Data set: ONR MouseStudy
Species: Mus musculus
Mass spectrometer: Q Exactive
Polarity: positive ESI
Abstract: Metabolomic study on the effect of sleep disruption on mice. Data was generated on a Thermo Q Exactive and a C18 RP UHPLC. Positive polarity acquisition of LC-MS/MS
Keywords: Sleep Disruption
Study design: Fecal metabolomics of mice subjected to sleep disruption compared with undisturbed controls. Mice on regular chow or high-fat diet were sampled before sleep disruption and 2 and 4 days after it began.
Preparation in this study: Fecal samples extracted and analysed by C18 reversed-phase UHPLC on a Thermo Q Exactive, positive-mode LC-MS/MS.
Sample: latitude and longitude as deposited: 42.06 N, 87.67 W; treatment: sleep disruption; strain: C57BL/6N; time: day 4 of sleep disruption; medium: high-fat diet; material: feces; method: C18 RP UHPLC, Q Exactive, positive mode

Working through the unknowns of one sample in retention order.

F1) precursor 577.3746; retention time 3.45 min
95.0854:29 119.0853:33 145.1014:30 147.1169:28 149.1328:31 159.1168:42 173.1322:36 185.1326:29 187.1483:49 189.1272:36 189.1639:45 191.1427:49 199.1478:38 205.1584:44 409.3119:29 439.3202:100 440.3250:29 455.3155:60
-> Ranked ion formulas (unconfirmed): C33H53O8+ 0.53. Assuming C33H53O8+: assigned ions: 455.3155 C29H43O4+, 439.3202 C29H43O3+, 409.3119 C28H41O2+, 205.1584 C14H21O+, 199.1478 C15H19+, 191.1427 C13H19O+, 189.1639 C14H21+, 189.1272 C13H17O+, 187.1483 C14H19+, 185.1326 C14H17+, 173.1322 C13H17+, 159.1168 C12H15+, 149.1328 C11H17+, 147.1169 C11H15+, 145.1014 C11H13+, 119.0853 C9H11+, 95.0854 C7H11+. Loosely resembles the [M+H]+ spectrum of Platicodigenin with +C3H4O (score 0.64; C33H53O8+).

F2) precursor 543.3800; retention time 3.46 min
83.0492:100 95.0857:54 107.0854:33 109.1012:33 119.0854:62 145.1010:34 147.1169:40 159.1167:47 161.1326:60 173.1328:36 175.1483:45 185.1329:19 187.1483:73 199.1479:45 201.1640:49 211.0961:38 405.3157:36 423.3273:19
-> Low-mass fragments fit 173.1328 C13H17+, 161.1326 C12H17+, 159.1167 C12H15+, 147.1169 C11H15+, 145.1010 C11H13+, 119.0854 C9H11+, 109.1012 C8H13+, 107.0854 C8H11+, 95.0857 C7H11+. Ranked ion formulas (unconfirmed): C32H51N2O5+ 0.17.

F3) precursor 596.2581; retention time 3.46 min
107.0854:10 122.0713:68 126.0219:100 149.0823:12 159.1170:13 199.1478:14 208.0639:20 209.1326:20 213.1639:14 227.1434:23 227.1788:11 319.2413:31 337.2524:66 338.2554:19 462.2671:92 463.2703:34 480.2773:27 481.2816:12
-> Tentatively 3-Sulfocholyltaurine, CC(CCC(=O)NCCS(=O)(=O)O)C1CCC2C3C(O)CC4CC(OS(=O)(=O)O)CCC4(C)C3CC(O)C12C or a related isomer (C26H45NO10S2, [M+H]+). Class: Steroids and steroid derivatives. Estimated probability 0.52.
Possible structures for C26H45NO10S2 [M+H]+ (probability): 3-Sulfocholyltaurine, CC(CCC(=O)NCCS(=O)(=O)O)C1CCC2C3C(O)CC4CC(OS(=O)(=O)O)CCC4(C)C3CC(O)C12C 15%; CC(CCC(=O)NCCS(=O)(=O)O)C1CCC2C3C(OS(=O)(=O)O)CC4CC(O)CCC4(C)C3CC(O)C12C 9%; CC(CCC(=O)NCCS(=O)(=O)O)C1CCC2C3C(OS(=O)(=O)O)C(O)C4CC(O)CCC4(C)C3CCC12C 5%; something else 71%
Assigned peaks: 107.0854 = C8H11+; 126.0219 = C2H8NO3S+; 159.1170 = C12H15+; 199.1478 = C15H19+; 208.0639 = C7H14NO4S+; 209.1326 = C16H17+; 213.1639 = C16H21+; 227.1434 = C16H19O+; 227.1788 = C17H23+; 319.2413 = C24H31+; 337.2524 = C24H33O+; 462.2671 = C22H40NO9+ (loss of C4H6OS2); 480.2773 = C22H42NO10+ (loss of C4H4S2)

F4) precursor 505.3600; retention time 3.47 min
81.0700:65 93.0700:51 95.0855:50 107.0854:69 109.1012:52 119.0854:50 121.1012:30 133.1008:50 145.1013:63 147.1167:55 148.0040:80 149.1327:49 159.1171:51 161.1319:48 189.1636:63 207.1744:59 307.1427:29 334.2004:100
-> Low-mass fragments fit 161.1319 C12H17+, 159.1171 C12H15+, 149.1327 C11H17+, 147.1167 C11H15+, 145.1013 C11H13+, 133.1008 C10H13+, 121.1012 C9H13+, 119.0854 C9H11+, 109.1012 C8H13+, 107.0854 C8H11+, 95.0855 C7H11+, 93.0700 C7H9+, 81.0700 C6H9+.

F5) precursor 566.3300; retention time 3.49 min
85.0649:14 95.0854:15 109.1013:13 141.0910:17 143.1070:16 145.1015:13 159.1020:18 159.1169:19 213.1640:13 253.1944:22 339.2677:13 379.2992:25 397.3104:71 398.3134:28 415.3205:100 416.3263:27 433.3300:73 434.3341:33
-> Tentative composition C27H52NO9S+.

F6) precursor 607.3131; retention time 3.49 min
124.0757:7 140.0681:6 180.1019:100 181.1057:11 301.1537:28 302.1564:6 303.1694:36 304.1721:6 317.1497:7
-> Tentative composition C33H43N4O7+. Class: Tetrapyrroles and derivatives. Estimated probability 0.89.
Assigned peaks: 124.0757 = C7H10NO+; 180.1019 = C10H14NO2+; 301.1537 = C17H21N2O3+; 303.1694 = C17H23N2O3+; 317.1497 = C17H21N2O4+

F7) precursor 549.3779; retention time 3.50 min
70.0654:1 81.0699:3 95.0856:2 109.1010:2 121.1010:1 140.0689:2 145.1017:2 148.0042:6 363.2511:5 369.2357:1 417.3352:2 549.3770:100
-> Mass differences fit C5H8O4 to 417.3352. Low-mass fragments fit 145.1017 C11H13+, 121.1010 C9H13+, 109.1010 C8H13+, 95.0856 C7H11+, 81.0699 C6H9+, 70.0654 C4H8N+. Possible markers: 70.0654 (proline immonium).

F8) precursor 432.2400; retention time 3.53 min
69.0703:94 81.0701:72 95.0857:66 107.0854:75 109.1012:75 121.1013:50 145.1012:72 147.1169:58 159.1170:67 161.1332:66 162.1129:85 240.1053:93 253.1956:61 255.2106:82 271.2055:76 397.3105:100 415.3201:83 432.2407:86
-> Tentative composition C21H38NO6S+. Estimated probability 0.50.
Assigned peaks: 69.0703 = C5H9+; 81.0701 = C6H9+; 95.0857 = C7H11+; 107.0854 = C8H11+; 109.1012 = C8H13+; 121.1013 = C9H13+; 145.1012 = C11H13+; 147.1169 = C11H15+; 159.1170 = C12H15+; 161.1332 = C12H17+; 162.1129 = C7H16NO3+; 240.1053 = C12H18NO2S+ (loss of C9H20O4); 253.1956 = C19H25+ (loss of C2H13NO6S); 255.2106 = C19H27+ (loss of C2H11NO6S); 271.2055 = C19H27O+ (loss of C2H11NO5S); 432.2407 = C21H38NO6S+ precursor

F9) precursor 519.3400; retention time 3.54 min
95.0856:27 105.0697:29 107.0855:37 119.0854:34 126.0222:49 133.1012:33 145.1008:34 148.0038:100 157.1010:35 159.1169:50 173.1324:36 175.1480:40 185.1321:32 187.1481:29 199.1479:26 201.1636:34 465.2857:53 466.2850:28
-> Low-mass fragments fit 173.1324 C13H17+, 159.1169 C12H15+, 157.1010 C12H13+, 145.1008 C11H13+, 133.1012 C10H13+, 119.0854 C9H11+, 107.0855 C8H11+, 105.0697 C8H9+, 95.0856 C7H11+.

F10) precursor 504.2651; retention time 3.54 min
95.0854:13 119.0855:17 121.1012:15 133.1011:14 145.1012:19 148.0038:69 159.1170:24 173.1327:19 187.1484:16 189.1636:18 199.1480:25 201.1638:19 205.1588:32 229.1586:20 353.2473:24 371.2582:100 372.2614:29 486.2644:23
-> Composition C24H42NO8S+; not identified further. Class: Steroids and steroid derivatives. This scan alone may not settle the call. Estimated probability 0.91.
Assigned peaks: 95.0854 = C7H11+; 119.0855 = C9H11+; 121.1012 = C9H13+; 133.1011 = C10H13+; 145.1012 = C11H13+; 159.1170 = C12H15+; 173.1327 = C13H17+; 187.1484 = C14H19+; 189.1636 = C14H21+; 199.1480 = C15H19+; 201.1638 = C15H21+; 205.1588 = C14H21O+; 229.1586 = C16H21O+

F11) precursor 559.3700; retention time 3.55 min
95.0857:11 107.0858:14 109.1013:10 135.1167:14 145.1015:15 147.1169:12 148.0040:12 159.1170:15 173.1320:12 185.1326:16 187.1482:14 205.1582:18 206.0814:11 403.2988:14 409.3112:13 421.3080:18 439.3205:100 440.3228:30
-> Low-mass fragments fit 159.1170 C12H15+, 147.1169 C11H15+, 145.1015 C11H13+, 135.1167 C10H15+, 109.1013 C8H13+, 107.0858 C8H11+, 95.0857 C7H11+.

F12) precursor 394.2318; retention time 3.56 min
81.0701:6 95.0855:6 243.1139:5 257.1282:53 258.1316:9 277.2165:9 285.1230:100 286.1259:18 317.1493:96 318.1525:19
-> Tentative composition C20H32N3O5+. This scan alone may not settle the call.

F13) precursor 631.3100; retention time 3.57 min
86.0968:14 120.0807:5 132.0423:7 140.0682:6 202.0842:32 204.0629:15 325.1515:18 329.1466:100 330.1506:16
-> Tentative composition C33H44N4NaO7+. Estimated probability 0.51.
Possible structures for C33H44N4O7 [M+Na]+ (probability): CCC1=C(C)C(Cc2[nH]c(Cc3[nH]c(CC4NC(=O)C(C)=C4CCO)c(C)c3CCC(=O)O)c(CCC(=O)O)c2C)NC1=O 25%; something else 75%
Assigned peaks: 86.0968 = C5H12N+; 120.0807 = C8H10N+; 132.0423 = C6H7NNaO+; 140.0682 = C5H11NNaO2+; 202.0842 = C10H13NNaO2+

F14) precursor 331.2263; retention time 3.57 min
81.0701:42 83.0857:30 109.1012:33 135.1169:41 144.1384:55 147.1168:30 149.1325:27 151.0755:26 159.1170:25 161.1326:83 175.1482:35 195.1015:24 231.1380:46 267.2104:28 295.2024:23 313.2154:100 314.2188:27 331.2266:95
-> C21H31O3+; most likely C21H30O3 as [M+H]+. No structure assigned. Estimated probability 0.77.
Assigned peaks: 81.0701 = C6H9+; 83.0857 = C6H11+; 109.1012 = C8H13+; 135.1169 = C10H15+ (loss of C11H16O3); 147.1168 = C11H15+ (loss of C10H16O3); 149.1325 = C11H17+ (loss of C10H14O3); 151.0755 = C9H11O2+ (loss of C12H20O); 159.1170 = C12H15+ (loss of C9H16O3); 161.1326 = C12H17+ (loss of C9H14O3); 175.1482 = C13H19+ (loss of C8H12O3); 195.1015 = C11H15O3+ (loss of C10H16); 231.1380 = C15H19O2+ (loss of C6H12O); 267.2104 = C20H27+ (loss of CH2O2 + H2O); 313.2154 = C21H29O2+ (loss of H2O); 331.2266 = C21H31O3+ precursor

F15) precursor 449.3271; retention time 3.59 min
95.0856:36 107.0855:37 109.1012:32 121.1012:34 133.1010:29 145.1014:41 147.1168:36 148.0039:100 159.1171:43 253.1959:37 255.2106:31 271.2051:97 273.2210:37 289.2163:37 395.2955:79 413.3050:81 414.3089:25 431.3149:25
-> Tentative composition C27H45O5+. This scan alone may not settle the call. Estimated probability 0.70.
Assigned peaks: 95.0856 = C7H11+; 107.0855 = C8H11+; 109.1012 = C8H13+; 121.1012 = C9H13+; 133.1010 = C10H13+; 145.1014 = C11H13+; 147.1168 = C11H15+; 159.1171 = C12H15+; 255.2106 = C19H27+ (loss of C8H18O5); 271.2051 = C19H27O+ (loss of C8H18O4); 273.2210 = C19H29O+ (loss of C8H16O4); 289.2163 = C19H29O2+ (loss of C8H16O3); 395.2955 = C27H39O2+ (loss of 3 H2O); 413.3050 = C27H41O3+ (loss of 2 H2O); 431.3149 = C27H43O4+ (loss of H2O)

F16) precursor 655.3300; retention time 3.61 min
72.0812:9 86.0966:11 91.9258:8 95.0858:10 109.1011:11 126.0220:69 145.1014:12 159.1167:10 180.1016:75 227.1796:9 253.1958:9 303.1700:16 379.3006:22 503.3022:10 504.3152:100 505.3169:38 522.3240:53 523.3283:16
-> Low-mass fragments fit 159.1167 C12H15+, 145.1014 C11H13+, 109.1011 C8H13+, 95.0858 C7H11+, 86.0966 C5H12N+, 72.0812 C4H10N+.

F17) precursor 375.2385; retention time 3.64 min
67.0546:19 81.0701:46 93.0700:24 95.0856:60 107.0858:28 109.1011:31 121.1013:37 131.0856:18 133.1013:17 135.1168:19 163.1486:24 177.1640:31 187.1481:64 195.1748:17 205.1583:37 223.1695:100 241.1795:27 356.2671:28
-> Mass differences fit C6H12O6 to 195.1748. Ranked ion formulas (unconfirmed): C19H35O7+ 0.57. If right, neutral C19H34O7, [M+H]+. Assuming C19H35O7+: peaks explained: 241.1795 C14H25O3+, 223.1695 C14H23O2+, 205.1583 C14H21O+, 195.1748 C13H23O+, 187.1481 C14H19+, 177.1640 C13H21+, 163.1486 C12H19+, 135.1168 C10H15+, 133.1013 C10H13+, 131.0856 C10H11+, 121.1013 C9H13+, 109.1011 C8H13+, 107.0858 C8H11+, 95.0856 C7H11+, 93.0700 C7H9+, 81.0701 C6H9+, 67.0546 C5H7+.

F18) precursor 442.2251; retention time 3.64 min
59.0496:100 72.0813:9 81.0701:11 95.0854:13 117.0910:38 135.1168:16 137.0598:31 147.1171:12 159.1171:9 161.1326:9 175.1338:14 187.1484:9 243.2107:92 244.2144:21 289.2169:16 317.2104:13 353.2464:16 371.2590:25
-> Tentative composition C22H36NO6S+. Estimated probability 0.65.
Assigned peaks: 59.0496 = C3H7O+; 72.0813 = C4H10N+; 81.0701 = C6H9+; 95.0854 = C7H11+; 117.0910 = C6H13O2+; 135.1168 = C10H15+; 137.0598 = C8H9O2+; 147.1171 = C11H15+; 159.1171 = C12H15+; 161.1326 = C12H17+; 175.1338 = C9H19O3+; 187.1484 = C14H19+; 243.2107 = C18H27+ (loss of C4H9NO6S); 289.2169 = C19H29O2+ (loss of C3H7NO4S); 317.2104 = C20H29O3+ (loss of C2H7NO3S)

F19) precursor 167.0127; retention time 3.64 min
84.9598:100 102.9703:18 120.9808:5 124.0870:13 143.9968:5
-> Reads as inorganic or metal-containing ion. Estimated probability 0.80.

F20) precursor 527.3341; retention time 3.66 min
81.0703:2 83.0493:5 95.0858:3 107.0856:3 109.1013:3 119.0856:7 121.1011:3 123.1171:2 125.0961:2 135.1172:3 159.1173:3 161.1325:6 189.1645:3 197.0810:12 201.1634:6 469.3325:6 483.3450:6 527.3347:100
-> Mass differences fit CO2 to 483.3450. Low-mass fragments fit 161.1325 C12H17+, 159.1173 C12H15+, 135.1172 C10H15+, 123.1171 C9H15+, 121.1011 C9H13+, 119.0856 C9H11+, 109.1013 C8H13+, 107.0856 C8H11+, 95.0858 C7H11+, 81.0703 C6H9+.

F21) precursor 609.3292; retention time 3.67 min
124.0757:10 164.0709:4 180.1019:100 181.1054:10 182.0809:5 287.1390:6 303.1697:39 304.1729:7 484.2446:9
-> C33H45N4O7+; most likely C33H44N4O7 as [M+H]+. No structure assigned. Class: Tetrapyrroles and derivatives. Estimated probability 0.87.
Possible structures for C33H44N4O7 [M+H]+ (probability): CCC1=C(C)C(Cc2[nH]c(Cc3[nH]c(CC4NC(=O)C(C)=C4CCO)c(C)c3CCC(=O)O)c(CCC(=O)O)c2C)NC1=O 30%; CC=C1C(=O)NC(Cc2[nH]c(Cc3[nH]c(=CC4NC(=O)C(C)C4CC)c(=CO)c3CCC(=O)O)c(CCC(=O)O)c2C)C1C 4%; CCC1C(=O)NC(Cc2[nH]c(Cc3[nH]c(C=C4NC(=O)C(C)C4CC)c(C)c3CCC(=O)O)c(CCC(=O)O)c2C)C1=CO 4%; something else 62%
Assigned peaks: 124.0757 = C7H10NO+; 164.0709 = C9H10NO2+; 180.1019 = C10H14NO2+; 182.0809 = C9H12NO3+; 287.1390 = C16H19N2O3+; 303.1697 = C17H23N2O3+; 484.2446 = C26H34N3O6+ (loss of C7H11NO)

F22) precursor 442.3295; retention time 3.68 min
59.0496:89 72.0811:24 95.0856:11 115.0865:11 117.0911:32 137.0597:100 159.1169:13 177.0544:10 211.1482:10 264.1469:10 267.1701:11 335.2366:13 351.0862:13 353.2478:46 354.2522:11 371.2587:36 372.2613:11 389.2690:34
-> Low-mass fragments fit 159.1169 C12H15+, 115.0865 C5H11N2O+, 95.0856 C7H11+, 72.0811 C4H10N+, 59.0496 C3H7O+. Ranked ion formulas (unconfirmed): C21H49NO6P+ 0.22.

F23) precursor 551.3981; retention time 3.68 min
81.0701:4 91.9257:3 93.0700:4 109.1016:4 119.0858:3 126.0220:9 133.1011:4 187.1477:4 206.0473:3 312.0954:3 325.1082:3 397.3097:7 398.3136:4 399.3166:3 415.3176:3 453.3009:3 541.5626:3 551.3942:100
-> Low-mass fragments fit 133.1011 C10H13+, 119.0858 C9H11+, 109.1016 C8H13+, 93.0700 C7H9+, 81.0701 C6H9+.

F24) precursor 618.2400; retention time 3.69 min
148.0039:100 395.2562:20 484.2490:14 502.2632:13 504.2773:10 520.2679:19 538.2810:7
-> Tentatively 3-Sulfocholyltaurine, CC(CCC(=O)NCCS(=O)(=O)O)C1CCC2C3C(O)CC4CC(OS(=O)(=O)O)CCC4(C)C3CC(O)C12C or a related isomer (C26H45NO10S2, [M+Na]+). Class: Steroids and steroid derivatives. Estimated probability 0.52.
Possible structures for C26H45NO10S2 [M+Na]+ (probability): 3-Sulfocholyltaurine, CC(CCC(=O)NCCS(=O)(=O)O)C1CCC2C3C(O)CC4CC(OS(=O)(=O)O)CCC4(C)C3CC(O)C12C 14%; CC(CCC(=O)NCCS(=O)(=O)O)C1CCC2C3C(OS(=O)(=O)O)CC4CC(O)CCC4(C)C3CC(O)C12C 9%; CC(CCC(=O)NCCS(=O)(=O)O)C1CCC2C3C(OS(=O)(=O)O)C(O)C4CC(O)CCC4(C)C3CCC12C 7%; something else 70%
Assigned peaks: 538.2810 = C26H45NNaO7S+ (loss of SO3)

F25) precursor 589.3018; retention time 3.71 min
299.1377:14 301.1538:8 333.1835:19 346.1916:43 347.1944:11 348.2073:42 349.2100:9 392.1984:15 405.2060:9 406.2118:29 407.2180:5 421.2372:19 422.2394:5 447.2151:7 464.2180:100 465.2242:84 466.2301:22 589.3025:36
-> C33H41N4O6+; most likely C33H40N4O6 as [M+H]+. No structure assigned. Class: Tetrapyrroles and derivatives. Estimated probability 0.82.
Possible structures for C33H40N4O6 [M+H]+ (probability): CC=C1C(=CC2=NC(=Cc3[nH]c(CC4NC(=O)C(CC)=C4C)c(C)c3CCC(=O)O)C(CCC(=O)O)=C2C)NC(=O)C1C (in silico) 10%; something else 90%
Assigned peaks: 299.1377 = C17H19N2O3+; 301.1538 = C17H21N2O3+; 346.1916 = C22H24N3O+; 348.2073 = C22H26N3O+; 405.2060 = C26H29O4+ (loss of C7H12N4O2); 406.2118 = C24H28N3O3+ (loss of C9H13NO3); 447.2151 = C28H31O5+ (loss of C5H10N4O); 464.2180 = C26H30N3O5+ (loss of C7H11NO); 465.2242 = C28H33O6+ (loss of C5H8N4); 589.3025 = C33H41N4O6+ precursor
